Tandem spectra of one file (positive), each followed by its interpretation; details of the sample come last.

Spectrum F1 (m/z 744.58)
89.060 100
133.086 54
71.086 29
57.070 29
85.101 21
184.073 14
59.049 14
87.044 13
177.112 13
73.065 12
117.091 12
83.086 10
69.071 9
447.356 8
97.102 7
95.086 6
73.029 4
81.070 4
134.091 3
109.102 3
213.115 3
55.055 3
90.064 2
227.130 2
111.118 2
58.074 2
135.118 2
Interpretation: No confident match or formula. tR 5.8 min.

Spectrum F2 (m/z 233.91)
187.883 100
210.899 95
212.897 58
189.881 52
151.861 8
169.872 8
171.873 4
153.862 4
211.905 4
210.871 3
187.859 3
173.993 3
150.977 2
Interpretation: Likely inorganic or metal-containing ion. Estimated probability 0.80. tR 5.9 min.

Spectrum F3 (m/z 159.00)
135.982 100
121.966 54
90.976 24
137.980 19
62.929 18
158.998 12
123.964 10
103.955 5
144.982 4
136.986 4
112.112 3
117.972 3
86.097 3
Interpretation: Likely inorganic or metal-containing ion. Estimated probability 0.80. tR 5.9 min.

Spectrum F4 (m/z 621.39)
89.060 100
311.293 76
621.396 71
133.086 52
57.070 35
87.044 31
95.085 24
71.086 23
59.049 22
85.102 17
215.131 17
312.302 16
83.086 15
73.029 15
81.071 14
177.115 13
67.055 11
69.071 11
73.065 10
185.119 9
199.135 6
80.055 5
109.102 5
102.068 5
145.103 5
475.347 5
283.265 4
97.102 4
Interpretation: Not annotated. tR 5.7 min.

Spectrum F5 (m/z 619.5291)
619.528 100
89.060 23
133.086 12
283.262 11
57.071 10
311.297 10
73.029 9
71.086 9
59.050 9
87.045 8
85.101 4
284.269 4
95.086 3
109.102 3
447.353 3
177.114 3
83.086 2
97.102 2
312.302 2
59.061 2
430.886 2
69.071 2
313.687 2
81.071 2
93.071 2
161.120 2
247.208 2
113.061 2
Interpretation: No confident match or formula. tR 5.8 min.

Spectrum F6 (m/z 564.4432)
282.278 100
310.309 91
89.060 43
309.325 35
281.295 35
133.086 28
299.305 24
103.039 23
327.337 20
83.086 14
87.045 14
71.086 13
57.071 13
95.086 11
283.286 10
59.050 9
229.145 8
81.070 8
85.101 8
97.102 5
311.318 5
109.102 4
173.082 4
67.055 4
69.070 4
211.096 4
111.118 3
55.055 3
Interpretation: Not annotated. tR 5.8 min.

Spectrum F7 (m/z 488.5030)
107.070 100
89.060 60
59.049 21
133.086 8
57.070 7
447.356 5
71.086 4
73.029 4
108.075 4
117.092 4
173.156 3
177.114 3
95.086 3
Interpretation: No confident match or formula. tR 5.8 min.

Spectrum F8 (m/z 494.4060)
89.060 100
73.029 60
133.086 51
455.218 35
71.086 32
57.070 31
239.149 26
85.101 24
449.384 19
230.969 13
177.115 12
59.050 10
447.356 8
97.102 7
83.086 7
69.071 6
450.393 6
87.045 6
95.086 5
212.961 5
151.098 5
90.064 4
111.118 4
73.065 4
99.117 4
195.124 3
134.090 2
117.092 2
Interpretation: No confident match or formula. tR 5.8 min.

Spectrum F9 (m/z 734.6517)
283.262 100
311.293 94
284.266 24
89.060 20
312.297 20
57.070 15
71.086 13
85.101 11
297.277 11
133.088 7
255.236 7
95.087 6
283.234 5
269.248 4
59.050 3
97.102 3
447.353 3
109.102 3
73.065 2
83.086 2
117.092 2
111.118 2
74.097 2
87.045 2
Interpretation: No confident match or formula. tR 5.8 min.

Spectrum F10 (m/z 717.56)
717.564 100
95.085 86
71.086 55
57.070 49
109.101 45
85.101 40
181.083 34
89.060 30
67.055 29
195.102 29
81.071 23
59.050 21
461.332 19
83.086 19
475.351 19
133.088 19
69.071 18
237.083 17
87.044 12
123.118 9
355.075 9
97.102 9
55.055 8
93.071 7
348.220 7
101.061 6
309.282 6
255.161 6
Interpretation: No confident match or formula. tR 5.9 min.

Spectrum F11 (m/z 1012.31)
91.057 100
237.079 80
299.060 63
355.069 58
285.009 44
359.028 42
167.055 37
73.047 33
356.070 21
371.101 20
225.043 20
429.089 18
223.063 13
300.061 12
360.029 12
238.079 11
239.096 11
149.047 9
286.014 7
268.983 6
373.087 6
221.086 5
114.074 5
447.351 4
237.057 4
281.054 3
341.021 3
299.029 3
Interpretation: Likely siloxane background ion. Estimated probability 0.95. tR 5.9 min.

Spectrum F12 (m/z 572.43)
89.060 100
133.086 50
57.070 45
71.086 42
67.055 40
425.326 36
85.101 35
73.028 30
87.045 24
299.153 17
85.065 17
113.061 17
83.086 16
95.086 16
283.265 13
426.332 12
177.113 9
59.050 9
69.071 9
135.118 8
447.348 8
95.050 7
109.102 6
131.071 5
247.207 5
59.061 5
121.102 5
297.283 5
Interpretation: Unassigned. tR 5.8 min.

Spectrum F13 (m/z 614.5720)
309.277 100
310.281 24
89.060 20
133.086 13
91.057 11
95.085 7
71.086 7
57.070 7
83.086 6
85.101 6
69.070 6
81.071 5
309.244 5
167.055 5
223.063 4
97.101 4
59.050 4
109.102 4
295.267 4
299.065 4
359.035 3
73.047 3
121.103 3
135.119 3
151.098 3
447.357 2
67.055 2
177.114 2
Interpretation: Unknown. tR 5.8 min.

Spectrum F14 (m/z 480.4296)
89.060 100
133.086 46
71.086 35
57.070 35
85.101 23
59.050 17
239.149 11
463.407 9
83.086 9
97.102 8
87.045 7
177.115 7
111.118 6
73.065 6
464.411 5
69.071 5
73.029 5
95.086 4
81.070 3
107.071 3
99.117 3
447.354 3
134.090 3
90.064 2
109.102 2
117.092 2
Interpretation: Not annotated. tR 5.8 min.

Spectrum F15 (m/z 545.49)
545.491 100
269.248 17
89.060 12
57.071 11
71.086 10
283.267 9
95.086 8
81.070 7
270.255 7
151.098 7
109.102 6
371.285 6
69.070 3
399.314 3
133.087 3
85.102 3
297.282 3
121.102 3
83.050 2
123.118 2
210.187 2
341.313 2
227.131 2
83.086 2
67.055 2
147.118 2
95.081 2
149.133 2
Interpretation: Unknown. tR 5.9 min.

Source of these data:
Mass spectrometer: Q Exactive
Study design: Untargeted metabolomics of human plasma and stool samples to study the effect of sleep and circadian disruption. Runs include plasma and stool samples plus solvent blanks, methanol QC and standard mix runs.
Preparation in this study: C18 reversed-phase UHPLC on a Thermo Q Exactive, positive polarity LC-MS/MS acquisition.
Method: C18 RP-UHPLC, positive mode, Q Exactive
Run type: pooled QC
Title: ONR HumanStudy
